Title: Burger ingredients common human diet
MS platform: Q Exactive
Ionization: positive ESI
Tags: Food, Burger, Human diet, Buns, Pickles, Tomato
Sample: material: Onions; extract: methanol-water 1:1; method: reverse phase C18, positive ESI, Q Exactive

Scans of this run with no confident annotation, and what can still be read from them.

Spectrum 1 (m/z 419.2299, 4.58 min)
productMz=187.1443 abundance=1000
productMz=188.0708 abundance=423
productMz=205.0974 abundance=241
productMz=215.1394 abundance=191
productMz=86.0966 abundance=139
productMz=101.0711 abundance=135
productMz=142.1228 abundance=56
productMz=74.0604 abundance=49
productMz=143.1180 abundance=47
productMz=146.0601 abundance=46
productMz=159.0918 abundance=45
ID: Ion C21H31N4O5+, likely [M+H]+ of C21H30N4O5; structure open. Class: Polypeptides. (p = 1.00).
Peak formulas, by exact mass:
215.1394 = C10H19N2O3+
205.0974 = C11H13N2O2+
188.0708 = C11H10NO2+
187.1443 = C9H19N2O2+
159.0918 = C10H11N2+
146.0601 = C9H8NO+
143.1180 = C7H15N2O+
142.1228 = C8H16NO+
101.0711 = C4H9N2O+
86.0966 = C5H12N+
74.0604 = C3H8NO+
Possible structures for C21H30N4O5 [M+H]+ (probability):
CC(C)CC(NC(=O)C(N)C(C)O)C(=O)NC(Cc1c[nH]c2ccccc12)C(=O)O (6%)
CCC(C)C(NC(=O)C(N)C(C)O)C(=O)NC(Cc1c[nH]c2ccccc12)C(=O)O (5%)
none of these (89%)

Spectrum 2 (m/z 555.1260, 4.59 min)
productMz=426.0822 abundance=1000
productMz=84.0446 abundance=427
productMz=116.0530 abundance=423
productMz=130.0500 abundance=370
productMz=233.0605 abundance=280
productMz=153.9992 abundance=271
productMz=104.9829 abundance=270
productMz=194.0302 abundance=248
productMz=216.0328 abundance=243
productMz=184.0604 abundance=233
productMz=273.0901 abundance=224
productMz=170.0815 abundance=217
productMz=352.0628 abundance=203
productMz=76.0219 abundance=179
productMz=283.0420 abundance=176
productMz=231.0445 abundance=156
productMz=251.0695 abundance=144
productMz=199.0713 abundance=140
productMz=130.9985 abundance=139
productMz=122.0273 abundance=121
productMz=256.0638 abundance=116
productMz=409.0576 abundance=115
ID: Precursor loses C5H7NO3 to 426.0822. Small ions: 170.0815 C8H12NO3+, 130.0500 C5H8NO3+, 84.0446 C4H6NO+. Candidate ion formulas, none certain: C27H27N2O7S2+ (100% of fragment height).

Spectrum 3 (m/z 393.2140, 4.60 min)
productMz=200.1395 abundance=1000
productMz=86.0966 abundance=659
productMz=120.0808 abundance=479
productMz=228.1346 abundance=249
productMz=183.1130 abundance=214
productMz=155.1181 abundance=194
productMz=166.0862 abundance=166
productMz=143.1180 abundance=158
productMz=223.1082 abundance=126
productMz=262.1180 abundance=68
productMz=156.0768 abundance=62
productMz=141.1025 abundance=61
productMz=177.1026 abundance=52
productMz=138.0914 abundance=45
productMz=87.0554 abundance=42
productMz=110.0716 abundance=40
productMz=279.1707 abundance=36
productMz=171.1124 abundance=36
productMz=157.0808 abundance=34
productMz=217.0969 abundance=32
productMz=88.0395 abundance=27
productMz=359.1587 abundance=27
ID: [M+H]+ of C19H28N4O5; a weak lead is Asn-Ile-Phe, CCC(C)C(NC(=O)C(N)CC(N)=O)C(=O)NC(Cc1ccccc1)C(=O)O or something close to it. Class: Polypeptides. (p = 0.52).
Peak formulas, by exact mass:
262.1180 = C13H16N3O3+
228.1346 = C10H18N3O3+
223.1082 = C11H15N2O3+
200.1395 = C9H18N3O2+
183.1130 = C9H15N2O2+
177.1026 = C10H13N2O+
166.0862 = C9H12NO2+
156.0768 = C6H10N3O2+
155.1181 = C8H15N2O+
143.1180 = C7H15N2O+
141.1025 = C7H13N2O+
138.0914 = C8H12NO+
120.0808 = C8H10N+
87.0554 = C3H7N2O+
86.0966 = C5H12N+
Possible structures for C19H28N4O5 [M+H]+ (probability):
Asn-Ile-Phe, CCC(C)C(NC(=O)C(N)CC(N)=O)C(=O)NC(Cc1ccccc1)C(=O)O (10%)
Asn-Leu-Phe, CC(C)CC(NC(=O)C(N)CC(N)=O)C(=O)NC(Cc1ccccc1)C(=O)O (8%)
none of these (82%)

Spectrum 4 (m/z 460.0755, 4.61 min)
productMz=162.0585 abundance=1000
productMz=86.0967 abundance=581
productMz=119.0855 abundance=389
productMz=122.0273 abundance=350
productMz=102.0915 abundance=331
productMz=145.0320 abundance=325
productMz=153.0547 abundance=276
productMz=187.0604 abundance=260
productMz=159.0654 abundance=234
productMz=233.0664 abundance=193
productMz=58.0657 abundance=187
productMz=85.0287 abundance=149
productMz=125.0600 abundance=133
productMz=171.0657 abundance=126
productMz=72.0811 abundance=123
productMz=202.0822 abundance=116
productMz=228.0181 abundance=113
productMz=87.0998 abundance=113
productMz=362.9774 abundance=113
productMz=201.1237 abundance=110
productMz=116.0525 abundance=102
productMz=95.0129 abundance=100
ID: Small ions: 171.0657 C8H11O4+, 159.0654 C7H11O4+, 153.0547 C8H9O3+, 125.0600 C7H9O2+, 119.0855 C9H11+, 102.0915 C5H12NO+, 95.0129 C5H3O2+, 86.0967 C5H12N+, 85.0287 C4H5O2+, 72.0811 C4H10N+, 58.0657 C3H8N+.

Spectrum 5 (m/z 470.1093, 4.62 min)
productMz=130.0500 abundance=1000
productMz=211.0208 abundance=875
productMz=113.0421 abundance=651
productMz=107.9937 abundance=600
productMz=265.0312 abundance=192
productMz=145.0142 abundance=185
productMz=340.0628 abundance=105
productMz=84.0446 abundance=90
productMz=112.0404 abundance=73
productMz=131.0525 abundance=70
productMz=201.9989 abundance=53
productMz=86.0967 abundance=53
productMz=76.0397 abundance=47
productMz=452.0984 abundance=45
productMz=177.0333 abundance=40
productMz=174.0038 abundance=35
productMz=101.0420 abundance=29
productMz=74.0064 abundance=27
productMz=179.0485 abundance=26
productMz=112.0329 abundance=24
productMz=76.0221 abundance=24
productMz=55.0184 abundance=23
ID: Small ions: 130.0500 C5H8NO3+, 86.0967 C5H12N+, 84.0446 C4H6NO+. Candidate ion formulas, none certain: C24H24NO5S2+ (88% of fragment height).

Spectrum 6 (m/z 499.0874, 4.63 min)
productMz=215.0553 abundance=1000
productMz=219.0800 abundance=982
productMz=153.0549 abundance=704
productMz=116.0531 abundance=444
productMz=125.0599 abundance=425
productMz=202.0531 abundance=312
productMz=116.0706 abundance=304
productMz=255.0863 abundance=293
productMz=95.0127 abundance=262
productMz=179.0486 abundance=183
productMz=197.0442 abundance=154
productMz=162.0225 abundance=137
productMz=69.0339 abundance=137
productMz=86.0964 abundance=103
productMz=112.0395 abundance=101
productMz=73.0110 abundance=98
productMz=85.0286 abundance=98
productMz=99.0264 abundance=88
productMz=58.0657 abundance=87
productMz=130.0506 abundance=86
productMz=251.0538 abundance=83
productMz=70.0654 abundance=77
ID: Reads as metal adduct ion. (p = 0.51)

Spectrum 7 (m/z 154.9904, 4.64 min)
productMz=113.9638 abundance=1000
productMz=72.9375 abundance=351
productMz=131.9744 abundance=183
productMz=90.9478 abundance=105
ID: Reads as inorganic or metal-containing ion. (p = 0.80)

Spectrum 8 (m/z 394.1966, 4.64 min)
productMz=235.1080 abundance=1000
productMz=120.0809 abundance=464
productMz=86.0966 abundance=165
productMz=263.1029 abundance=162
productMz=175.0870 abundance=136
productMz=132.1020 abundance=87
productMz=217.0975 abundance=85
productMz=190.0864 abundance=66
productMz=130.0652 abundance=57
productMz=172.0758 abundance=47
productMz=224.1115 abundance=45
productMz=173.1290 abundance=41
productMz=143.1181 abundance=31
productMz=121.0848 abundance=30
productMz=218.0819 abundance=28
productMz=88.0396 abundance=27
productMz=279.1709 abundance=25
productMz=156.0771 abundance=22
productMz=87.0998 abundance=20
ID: Ion C19H28N3O6+, likely [M+H]+ of C19H27N3O6; structure open. Class: Polypeptides. (p = 0.99).
Peak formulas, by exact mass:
263.1029 = C13H15N2O4+
235.1080 = C12H15N2O3+
217.0975 = C12H13N2O2+
190.0864 = C11H12NO2+
175.0870 = C10H11N2O+
173.1290 = C8H17N2O2+
172.0758 = C11H10NO+
132.1020 = C6H14NO2+
130.0652 = C9H8N+
120.0809 = C8H10N+
86.0966 = C5H12N+
Possible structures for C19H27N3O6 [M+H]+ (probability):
Asp-Phe-Leu, CC(C)CC(NC(=O)C(Cc1ccccc1)NC(=O)C(N)CC(=O)O)C(=O)O (30%)
Asp-Phe-Ile, CCC(C)C(NC(=O)C(Cc1ccccc1)NC(=O)C(N)CC(=O)O)C(=O)O (18%)
none of these (52%)
